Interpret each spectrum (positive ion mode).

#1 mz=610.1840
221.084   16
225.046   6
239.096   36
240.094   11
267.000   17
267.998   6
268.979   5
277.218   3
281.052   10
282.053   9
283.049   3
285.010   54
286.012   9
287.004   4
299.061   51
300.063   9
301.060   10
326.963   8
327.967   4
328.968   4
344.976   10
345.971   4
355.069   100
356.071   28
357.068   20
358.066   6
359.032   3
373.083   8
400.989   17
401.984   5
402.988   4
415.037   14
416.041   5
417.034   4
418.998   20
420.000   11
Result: Likely siloxane background ion. A better scan would help confirm this. Confidence 0.93. Retention 11.1 min.

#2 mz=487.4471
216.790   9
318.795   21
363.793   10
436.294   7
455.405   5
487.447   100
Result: Tentative composition C31H60NaO2+. This ion alone may not settle the call. Retention 11.2 min.

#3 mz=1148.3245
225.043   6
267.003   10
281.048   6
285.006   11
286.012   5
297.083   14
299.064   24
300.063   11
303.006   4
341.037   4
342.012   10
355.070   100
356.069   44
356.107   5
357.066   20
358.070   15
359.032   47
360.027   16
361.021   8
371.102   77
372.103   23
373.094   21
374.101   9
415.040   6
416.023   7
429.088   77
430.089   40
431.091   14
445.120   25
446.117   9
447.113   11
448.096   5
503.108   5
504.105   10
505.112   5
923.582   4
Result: Likely siloxane background ion. Confidence 0.95. Retention 11.2 min.

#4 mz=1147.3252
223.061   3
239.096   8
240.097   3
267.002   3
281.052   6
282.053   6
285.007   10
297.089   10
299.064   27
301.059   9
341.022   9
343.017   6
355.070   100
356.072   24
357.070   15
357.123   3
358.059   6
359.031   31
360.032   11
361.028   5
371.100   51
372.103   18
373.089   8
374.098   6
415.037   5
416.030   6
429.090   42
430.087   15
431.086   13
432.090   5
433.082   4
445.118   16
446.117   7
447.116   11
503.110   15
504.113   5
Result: Likely siloxane background ion. Confidence 0.95. Retention 11.2 min.

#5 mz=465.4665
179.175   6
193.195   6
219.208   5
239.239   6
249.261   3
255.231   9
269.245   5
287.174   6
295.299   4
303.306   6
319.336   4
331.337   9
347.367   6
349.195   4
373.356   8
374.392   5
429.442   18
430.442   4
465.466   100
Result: Tentative composition C31H61O2+. This ion alone may not settle the call. Retention 11.2 min.

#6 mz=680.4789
383.138   1
439.202   10 = C26H32O4P+
440.211   2
495.265   74 = C30H40O4P+
496.268   24
497.276   3
551.328   100 = C34H48O4P+
552.332   31
553.332   8
554.335   2
607.391   68 = C38H56O4P+
608.393   24
609.398   7
663.456   17 = C42H64O4P+
664.456   6
665.451   1
Result: [M+NH4]+ of C42H63O4P, probably Tris(2,4-di-tert-butylphenyl)phosphate, CC(C)(C)c1ccc(OP(=O)(Oc2ccc(C(C)(C)C)cc2C(C)(C)C)Oc2ccc(C(C)(C)C)cc2C(C)(C)C)c(C(C)(C)C)c1. Confidence 0.80. Retention 11.3 min.
Ranked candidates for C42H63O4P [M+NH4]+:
  Tris(2,4-di-tert-butylphenyl)phosphate, CC(C)(C)c1ccc(OP(=O)(Oc2ccc(C(C)(C)C)cc2C(C)(C)C)Oc2ccc(C(C)(C)C)cc2C(C)(C)C)c(C(C)(C)C)c1, p=80%
  not listed, p=20%

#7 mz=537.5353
211.077   1
215.055   1
254.248   1
272.274   2
281.298   14
282.279   100 = C18H36NO+
283.283   21
284.296   3
299.076   2
299.306   6 = C18H39N2O+
309.328   2
310.308   2
442.159   1
455.936   1
535.305   1
Result: [M+H]+ of C34H68N2O2; a weak lead is N-[2-(hexadecanoylamino)ethyl]hexadecanamide, CCCCCCCCCCCCCCCC(=O)NCCNC(=O)CCCCCCCCCCCCCCC or something close to it. A better scan would help confirm this. Confidence 0.53. Retention 11.4 min.
Ranked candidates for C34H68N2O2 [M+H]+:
  N-[2-(hexadecanoylamino)ethyl]hexadecanamide, CCCCCCCCCCCCCCCC(=O)NCCNC(=O)CCCCCCCCCCCCCCC, p=53%
  not listed, p=47%

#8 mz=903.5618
494.280   4 = C32H36N3O2+
503.248   10 = C25H35N4O7+
504.249   5
531.234   5
537.242   20
538.257   18 = C34H36NO5+
539.264   7 = C32H35N4O4+
563.226   19 = C33H31N4O5+
564.237   7 = C35H34NO6+
565.242   27 = C33H33N4O5+
566.249   8
567.249   5 = C34H35N2O6+
575.261   8
576.255   8
581.278   10 = C36H39NO6+•
582.276   5
591.261   5 = C35H35N4O5+
593.271   9
606.244   7
607.255   20 = C35H35N4O6+
608.256   5
609.281   7 = C38H41O7+
622.243   12 = C35H34N4O7+•
623.249   31 = C35H35N4O7+
624.260   25 = C35H36N4O7+•
625.264   100 = C35H37N4O7+
626.265   28
627.270   13
660.297   4 = C41H42NO7+
661.298   21 = C39H41N4O6+
662.319   5 = C40H44N3O6+
885.550   32 = C55H73N4O6+
886.557   31 = C55H74N4O6+•
887.567   8
901.547   12
903.557   85 = C55H75N4O7+ precursor
Result: C55H75N4O7+; most likely C55H74N4O7 as [M+H]+. No structure assigned. A better scan would help confirm this. Confidence 0.77. Retention 11.5 min.
Ranked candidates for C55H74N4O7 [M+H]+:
  CCC1=C(C)C2=NC1=CC1=C(C)C3=C(O)C(O)(C(=O)OC)C(=C4NC(=CC5=NC(=C2)C(C(C)=O)=C5C)C(C)C4CCC(=O)OCC=C(C)CCCC(C)CCCC(C)CCCC(C)C)C3=N1, p=5%
  C=Cc1c(C)c2cc3nc(c4c5nc(cc6[nH]c(cc1[nH]2)c(C)c6CC)C(C)=C5C(=O)OC4(O)C(=O)OC)C(CCC(=O)OCC=C(C)CCCC(C)CCCC(C)CCCC(C)C)C3C, p=5%
  not listed, p=90%

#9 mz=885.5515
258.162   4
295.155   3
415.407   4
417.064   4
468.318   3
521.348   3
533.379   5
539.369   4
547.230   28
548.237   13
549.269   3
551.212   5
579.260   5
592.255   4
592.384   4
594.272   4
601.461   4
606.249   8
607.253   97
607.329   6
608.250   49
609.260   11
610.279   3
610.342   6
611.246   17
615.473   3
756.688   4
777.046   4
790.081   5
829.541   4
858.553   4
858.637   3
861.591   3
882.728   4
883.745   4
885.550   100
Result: C55H73N4O6+; most likely C55H72N4O6 as [M+H]+. No structure assigned. Retention 11.5 min.

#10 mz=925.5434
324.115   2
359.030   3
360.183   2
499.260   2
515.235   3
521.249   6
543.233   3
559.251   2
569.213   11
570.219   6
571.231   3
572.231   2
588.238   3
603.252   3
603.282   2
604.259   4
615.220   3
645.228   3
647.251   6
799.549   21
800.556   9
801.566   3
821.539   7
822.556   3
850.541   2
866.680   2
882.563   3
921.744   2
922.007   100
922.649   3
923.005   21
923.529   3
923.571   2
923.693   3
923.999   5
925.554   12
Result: Tentative composition C55H74N4NaO7+. Some main peaks are unassigned, so the spectrum may be mixed. Retention 11.5 min.

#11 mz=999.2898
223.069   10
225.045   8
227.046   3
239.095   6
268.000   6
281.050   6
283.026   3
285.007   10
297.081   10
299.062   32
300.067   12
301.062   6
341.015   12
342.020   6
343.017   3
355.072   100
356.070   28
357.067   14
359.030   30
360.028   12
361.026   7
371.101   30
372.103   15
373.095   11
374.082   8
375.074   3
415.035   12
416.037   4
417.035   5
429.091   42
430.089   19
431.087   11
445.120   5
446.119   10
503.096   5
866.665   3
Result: Likely siloxane background ion. Confidence 0.95. Retention 11.5 min.

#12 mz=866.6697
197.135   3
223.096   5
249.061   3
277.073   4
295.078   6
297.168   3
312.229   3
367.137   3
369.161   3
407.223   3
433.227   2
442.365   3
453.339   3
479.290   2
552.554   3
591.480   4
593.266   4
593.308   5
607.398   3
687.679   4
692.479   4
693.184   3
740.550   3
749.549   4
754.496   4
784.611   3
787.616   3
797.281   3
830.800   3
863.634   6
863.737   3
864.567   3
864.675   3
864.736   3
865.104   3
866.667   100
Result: Tentative composition C48H93NNaO10+. This ion alone may not settle the call. Retention 11.5 min.

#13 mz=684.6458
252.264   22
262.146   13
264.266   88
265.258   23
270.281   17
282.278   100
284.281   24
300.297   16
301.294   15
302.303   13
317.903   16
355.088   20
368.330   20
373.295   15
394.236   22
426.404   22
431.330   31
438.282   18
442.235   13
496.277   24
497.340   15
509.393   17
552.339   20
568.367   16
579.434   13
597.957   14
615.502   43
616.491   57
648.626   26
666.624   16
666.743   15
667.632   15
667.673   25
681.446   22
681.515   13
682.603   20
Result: Tentative composition C42H86NO5+. A better scan would help confirm this. Some main peaks are unassigned, so the spectrum may be mixed. Retention 11.6 min.

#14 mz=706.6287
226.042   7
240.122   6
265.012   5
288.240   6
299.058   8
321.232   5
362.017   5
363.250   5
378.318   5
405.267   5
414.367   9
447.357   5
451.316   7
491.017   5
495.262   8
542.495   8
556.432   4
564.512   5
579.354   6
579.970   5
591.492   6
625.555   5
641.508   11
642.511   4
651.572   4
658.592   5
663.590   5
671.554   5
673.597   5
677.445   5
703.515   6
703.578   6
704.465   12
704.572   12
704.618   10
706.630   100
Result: Tentative composition C42H85NNaO5+. This ion alone may not settle the call. Retention 11.6 min.

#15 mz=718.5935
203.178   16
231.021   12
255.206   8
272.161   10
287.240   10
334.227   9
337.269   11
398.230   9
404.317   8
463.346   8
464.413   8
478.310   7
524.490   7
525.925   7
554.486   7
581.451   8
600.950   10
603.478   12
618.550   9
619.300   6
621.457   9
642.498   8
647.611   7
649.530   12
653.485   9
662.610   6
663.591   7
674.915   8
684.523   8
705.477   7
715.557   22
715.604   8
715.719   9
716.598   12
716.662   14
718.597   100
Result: Tentative composition C42H81NNaO6+. This ion alone may not settle the call. Retention 11.7 min.

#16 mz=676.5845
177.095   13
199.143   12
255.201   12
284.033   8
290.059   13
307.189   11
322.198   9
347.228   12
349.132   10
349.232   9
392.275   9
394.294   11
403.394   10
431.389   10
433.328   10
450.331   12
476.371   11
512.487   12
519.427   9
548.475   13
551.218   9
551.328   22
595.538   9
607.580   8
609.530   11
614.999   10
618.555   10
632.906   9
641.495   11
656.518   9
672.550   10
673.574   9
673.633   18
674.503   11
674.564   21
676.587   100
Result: The ion is C40H79NNaO5+. This ion alone may not settle the call. Retention 11.8 min.

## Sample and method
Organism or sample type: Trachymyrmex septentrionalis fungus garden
MS platform: maXis
Study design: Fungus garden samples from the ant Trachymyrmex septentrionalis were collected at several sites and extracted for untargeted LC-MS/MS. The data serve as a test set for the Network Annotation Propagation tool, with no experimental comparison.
Extract: dichloromethane/methanol
Method: C18 reversed phase, ESI, maXis Q-TOF
Material: fungus garden
Title: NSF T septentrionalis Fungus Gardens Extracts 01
